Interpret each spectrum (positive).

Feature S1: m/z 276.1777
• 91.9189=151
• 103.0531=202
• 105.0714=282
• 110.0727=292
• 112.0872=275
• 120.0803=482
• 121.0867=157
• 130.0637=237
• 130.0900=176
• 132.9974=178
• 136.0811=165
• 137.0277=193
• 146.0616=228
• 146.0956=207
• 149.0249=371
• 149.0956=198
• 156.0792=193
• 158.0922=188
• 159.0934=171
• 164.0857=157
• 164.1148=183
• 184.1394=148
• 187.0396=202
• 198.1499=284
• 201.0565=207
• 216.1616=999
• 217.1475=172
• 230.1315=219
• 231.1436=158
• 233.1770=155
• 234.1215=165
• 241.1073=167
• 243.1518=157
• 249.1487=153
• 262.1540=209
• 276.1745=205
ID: Fragments with one fitting formula: 121.0867 C5H13O3+. Retention 170 s.

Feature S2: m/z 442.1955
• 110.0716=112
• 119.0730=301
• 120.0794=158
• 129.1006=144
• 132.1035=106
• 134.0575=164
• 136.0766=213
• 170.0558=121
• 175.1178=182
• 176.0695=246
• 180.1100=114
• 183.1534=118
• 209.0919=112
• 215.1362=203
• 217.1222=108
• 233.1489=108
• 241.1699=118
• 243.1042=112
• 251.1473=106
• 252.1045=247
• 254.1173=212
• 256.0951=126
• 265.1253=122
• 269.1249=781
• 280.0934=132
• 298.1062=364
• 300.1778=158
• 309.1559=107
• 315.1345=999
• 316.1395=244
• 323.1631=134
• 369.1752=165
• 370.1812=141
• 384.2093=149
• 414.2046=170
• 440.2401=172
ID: Fragments with one fitting formula: 170.0558 C6H8N3O3+, 136.0766 C8H10NO+, 110.0716 C5H8N3+. Commonly read as 136.0766 (tyrosine immonium), though other structures fit. Retention 173 s.

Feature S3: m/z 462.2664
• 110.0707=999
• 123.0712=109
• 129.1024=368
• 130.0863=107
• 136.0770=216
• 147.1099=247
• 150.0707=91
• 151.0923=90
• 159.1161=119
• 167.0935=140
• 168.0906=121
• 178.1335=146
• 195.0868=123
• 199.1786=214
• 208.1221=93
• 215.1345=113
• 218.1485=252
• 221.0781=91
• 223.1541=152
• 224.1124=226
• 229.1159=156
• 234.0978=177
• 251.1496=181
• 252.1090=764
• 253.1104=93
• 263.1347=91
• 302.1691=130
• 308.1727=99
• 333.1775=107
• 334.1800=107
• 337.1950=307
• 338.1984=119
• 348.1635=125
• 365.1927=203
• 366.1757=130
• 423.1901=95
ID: Fragments with one fitting formula: 136.0770 C8H10NO+. Commonly read as 136.0770 (tyrosine immonium), though other structures fit. Retention 174 s.

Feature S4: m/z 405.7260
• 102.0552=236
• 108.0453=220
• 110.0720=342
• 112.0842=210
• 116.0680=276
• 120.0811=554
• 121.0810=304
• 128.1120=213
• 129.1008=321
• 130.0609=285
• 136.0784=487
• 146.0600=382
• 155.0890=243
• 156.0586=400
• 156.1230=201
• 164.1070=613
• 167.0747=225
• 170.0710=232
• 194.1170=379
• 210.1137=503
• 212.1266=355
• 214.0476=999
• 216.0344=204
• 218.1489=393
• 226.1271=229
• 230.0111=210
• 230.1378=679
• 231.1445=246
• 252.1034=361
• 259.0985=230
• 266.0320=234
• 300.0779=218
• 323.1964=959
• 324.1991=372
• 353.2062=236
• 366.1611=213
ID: Fragments with one fitting formula: 120.0811 C8H10N+, 108.0453 C6H6NO+, 102.0552 C4H8NO2+. Commonly read as 120.0811 (phenylalanine immonium), though other structures fit. Retention 176 s.

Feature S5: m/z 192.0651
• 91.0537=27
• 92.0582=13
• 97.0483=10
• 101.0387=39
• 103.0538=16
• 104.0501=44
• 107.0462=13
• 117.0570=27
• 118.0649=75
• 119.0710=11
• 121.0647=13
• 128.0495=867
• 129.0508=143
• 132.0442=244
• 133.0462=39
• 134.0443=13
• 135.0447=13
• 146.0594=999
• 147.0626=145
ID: Losses from the precursor: CH2O2 to 146.0594, C2H4O2 to 132.0442, CH2O2 + H2O to 128.0495. Fragments with one fitting formula: 128.0495 C9H6N+, 118.0649 C8H8N+. Retention 177 s.

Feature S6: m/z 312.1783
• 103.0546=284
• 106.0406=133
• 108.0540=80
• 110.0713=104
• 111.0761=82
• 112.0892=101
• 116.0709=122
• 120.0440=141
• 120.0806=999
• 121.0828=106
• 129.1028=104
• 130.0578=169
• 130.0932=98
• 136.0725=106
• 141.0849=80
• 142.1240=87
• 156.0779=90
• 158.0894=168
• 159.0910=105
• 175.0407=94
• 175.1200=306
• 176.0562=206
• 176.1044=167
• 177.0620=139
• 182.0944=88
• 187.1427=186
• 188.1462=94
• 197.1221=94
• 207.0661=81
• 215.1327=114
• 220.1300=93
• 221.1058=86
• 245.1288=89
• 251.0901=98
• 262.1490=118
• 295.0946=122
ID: Fragments with one fitting formula: 142.1240 C8H16NO+, 129.1028 C6H13N2O+, 120.0806 C8H10N+, 116.0709 C5H10NO2+, 110.0713 C5H8N3+, 103.0546 C8H7+. Commonly read as 120.0806 (phenylalanine immonium), though other structures fit. Retention 179 s.

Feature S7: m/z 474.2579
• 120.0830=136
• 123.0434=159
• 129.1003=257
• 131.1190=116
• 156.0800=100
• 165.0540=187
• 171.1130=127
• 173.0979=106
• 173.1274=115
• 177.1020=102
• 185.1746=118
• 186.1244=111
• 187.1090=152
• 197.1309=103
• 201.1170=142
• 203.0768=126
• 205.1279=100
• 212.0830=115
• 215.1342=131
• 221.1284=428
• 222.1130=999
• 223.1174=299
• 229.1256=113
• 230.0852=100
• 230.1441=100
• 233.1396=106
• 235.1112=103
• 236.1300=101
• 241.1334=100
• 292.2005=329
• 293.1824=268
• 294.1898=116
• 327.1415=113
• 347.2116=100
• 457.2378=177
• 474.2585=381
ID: Ion C20H36N5O8+, likely [M+H]+ of C20H35N5O8; structure open. A better scan would help confirm this. Retention 182 s.
Fragment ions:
- m/z 123.0434 C5H5N3O+•
- m/z 131.1190 C6H15N2O+
- m/z 165.0540 C7H7N3O2+•
- m/z 171.1130 C8H15N2O2+
- m/z 186.1244 C8H16N3O2+
- m/z 187.1090 C8H15N2O3+
- m/z 212.0830 C12H10N3O+
- m/z 222.1130 C12H16NO3+
- m/z 235.1112 C15H13N3+•
- m/z 236.1300 C13H18NO3+
- m/z 293.1824 C11H25N4O5+
- m/z 474.2585 C20H36N5O8+ precursor

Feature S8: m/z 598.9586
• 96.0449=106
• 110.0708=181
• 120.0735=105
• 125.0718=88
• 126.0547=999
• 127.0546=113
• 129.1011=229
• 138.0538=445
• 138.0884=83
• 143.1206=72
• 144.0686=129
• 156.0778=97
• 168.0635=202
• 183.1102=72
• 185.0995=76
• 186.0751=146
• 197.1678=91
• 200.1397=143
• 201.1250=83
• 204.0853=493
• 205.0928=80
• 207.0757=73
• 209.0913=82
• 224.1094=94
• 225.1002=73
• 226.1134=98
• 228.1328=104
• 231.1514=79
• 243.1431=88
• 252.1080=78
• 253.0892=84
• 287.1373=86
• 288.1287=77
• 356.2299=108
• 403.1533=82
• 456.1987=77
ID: Fragments with one fitting formula: 127.0546 C10H7+, 125.0718 C6H9N2O+, 110.0708 C5H8N3+, 96.0449 C5H6NO+. Commonly read as 110.0708 (histidine immonium), though other structures fit. Retention 185 s.

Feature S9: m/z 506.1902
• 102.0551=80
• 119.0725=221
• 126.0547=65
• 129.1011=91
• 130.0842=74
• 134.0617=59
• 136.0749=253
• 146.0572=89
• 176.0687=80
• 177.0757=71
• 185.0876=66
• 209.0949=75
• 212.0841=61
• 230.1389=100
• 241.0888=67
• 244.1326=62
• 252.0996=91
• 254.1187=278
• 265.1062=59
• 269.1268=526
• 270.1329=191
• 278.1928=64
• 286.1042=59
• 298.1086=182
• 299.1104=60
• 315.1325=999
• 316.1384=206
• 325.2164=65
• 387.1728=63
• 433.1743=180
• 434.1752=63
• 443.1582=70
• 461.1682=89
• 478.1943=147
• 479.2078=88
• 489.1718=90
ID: Losses from the precursor: CO to 478.1943. Fragments with one fitting formula: 102.0551 C4H8NO2+. Retention 187 s.

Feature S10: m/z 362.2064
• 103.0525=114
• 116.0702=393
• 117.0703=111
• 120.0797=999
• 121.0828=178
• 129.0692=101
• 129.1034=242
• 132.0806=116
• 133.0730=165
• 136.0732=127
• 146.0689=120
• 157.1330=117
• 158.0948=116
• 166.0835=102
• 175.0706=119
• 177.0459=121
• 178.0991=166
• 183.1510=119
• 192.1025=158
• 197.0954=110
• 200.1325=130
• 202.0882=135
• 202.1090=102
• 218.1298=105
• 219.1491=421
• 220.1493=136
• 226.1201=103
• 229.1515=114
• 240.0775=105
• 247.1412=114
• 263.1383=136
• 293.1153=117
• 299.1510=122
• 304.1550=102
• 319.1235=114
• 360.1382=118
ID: Fragments with one fitting formula: 132.0806 C9H10N+, 129.1034 C6H13N2O+, 117.0703 C9H9+, 116.0702 C5H10NO2+. Retention 192 s.

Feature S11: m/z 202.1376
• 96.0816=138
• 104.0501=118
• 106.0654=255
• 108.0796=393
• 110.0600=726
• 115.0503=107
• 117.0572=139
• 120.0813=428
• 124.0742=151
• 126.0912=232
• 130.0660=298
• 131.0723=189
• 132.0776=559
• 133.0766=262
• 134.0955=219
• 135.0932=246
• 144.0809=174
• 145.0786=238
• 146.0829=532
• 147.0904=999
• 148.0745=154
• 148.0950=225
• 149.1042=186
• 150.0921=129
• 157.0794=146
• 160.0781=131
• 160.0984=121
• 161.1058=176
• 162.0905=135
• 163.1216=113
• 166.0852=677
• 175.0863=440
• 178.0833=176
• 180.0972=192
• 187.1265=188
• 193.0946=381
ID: Losses from the precursor: C2H7N to 157.0794. Fragments with one fitting formula: 96.0816 C6H10N+. Retention 193 s.

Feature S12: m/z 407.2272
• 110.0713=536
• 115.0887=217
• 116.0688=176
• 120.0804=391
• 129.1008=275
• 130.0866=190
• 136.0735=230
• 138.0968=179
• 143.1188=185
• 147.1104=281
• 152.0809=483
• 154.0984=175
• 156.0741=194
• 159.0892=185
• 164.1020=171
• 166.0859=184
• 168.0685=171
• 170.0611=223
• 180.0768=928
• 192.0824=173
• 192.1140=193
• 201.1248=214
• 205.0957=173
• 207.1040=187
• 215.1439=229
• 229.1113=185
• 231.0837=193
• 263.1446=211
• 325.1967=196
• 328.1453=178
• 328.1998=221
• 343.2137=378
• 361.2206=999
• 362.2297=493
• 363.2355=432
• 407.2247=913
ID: Losses from the precursor: CO2 to 363.2355, CH2O2 to 361.2206. Fragments with one fitting formula: 143.1188 C7H15N2O+, 110.0713 C5H8N3+. Commonly read as 110.0713 (histidine immonium), though other structures fit. Formula candidates: C15H31N6O7+ (77% of fragment height). Retention 195 s.

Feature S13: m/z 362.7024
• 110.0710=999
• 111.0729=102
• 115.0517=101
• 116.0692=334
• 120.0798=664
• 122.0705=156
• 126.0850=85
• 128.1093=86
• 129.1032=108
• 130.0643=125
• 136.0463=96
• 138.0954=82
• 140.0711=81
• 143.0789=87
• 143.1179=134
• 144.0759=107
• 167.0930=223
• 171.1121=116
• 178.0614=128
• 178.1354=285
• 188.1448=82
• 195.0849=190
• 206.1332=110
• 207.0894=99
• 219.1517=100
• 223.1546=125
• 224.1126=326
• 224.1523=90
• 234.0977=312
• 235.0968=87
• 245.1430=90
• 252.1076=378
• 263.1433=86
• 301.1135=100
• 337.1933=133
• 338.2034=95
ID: Fragments with one fitting formula: 129.1032 C6H13N2O+, 110.0710 C5H8N3+. Commonly read as 110.0710 (histidine immonium), though other structures fit. Retention 196 s.

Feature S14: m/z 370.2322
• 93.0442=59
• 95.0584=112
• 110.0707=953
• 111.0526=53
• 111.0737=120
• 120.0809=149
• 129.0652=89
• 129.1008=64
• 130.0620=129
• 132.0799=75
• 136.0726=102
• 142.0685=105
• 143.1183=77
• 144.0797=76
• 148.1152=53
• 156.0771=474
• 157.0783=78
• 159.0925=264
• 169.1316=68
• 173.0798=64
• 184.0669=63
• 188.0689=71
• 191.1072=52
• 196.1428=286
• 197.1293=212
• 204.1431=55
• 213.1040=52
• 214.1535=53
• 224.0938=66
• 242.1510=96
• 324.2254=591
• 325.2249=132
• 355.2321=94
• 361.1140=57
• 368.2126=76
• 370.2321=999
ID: Losses from the precursor: CH2O2 to 324.2254. Fragments with one fitting formula: 159.0925 C10H11N2+, 156.0771 C6H10N3O2+, 120.0809 C8H10N+, 93.0442 C5H5N2+. Commonly read as 159.0925 (tryptophan immonium), 120.0809 (phenylalanine immonium), though other structures fit. Retention 198 s.

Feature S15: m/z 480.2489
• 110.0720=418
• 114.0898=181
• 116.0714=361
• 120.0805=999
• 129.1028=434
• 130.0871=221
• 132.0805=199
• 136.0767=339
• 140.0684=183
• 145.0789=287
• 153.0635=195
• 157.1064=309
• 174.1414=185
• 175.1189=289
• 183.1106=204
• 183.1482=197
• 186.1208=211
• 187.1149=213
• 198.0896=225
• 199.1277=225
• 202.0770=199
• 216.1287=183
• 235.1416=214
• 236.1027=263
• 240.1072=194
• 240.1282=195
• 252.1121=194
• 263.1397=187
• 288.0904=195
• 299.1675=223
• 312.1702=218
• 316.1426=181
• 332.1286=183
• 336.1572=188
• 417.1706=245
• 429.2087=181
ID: Best ion formula, uncertain: C25H35N3NaO5+. This ion alone may not settle the call. Retention 206 s.
Fragment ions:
- m/z 110.0720 C5H8N3+
- m/z 116.0714 C5H10NO2+
- m/z 120.0805 C8H10N+
- m/z 129.1028 C6H13N2O+
- m/z 130.0871 C6H12NO2+
- m/z 132.0805 C9H10N+
- m/z 136.0767 C8H10NO+
- m/z 140.0684 C5H11NNaO2+
- m/z 153.0635 C5H10N2NaO2+
- m/z 174.1414 C13H18+•
- m/z 183.1106 C7H16N2NaO2+
- m/z 183.1482 C8H20N2NaO+
- m/z 198.0896 C11H13NNaO+
- m/z 235.1416 C11H20N2NaO2+
- m/z 252.1121 C13H15N3NaO+
- m/z 263.1397 C14H19N2O3+
- m/z 299.1675 C22H21N+•
- m/z 316.1426 C18H19N3NaO+
- m/z 332.1286 C19H19NNaO3+

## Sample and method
Listed for the study as a whole: Homo sapiens, Rattus norvegicus
MS platform: maXis
Preparation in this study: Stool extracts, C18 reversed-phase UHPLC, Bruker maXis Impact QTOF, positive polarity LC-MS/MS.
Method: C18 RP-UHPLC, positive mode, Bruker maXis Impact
Material: stool
Dataset: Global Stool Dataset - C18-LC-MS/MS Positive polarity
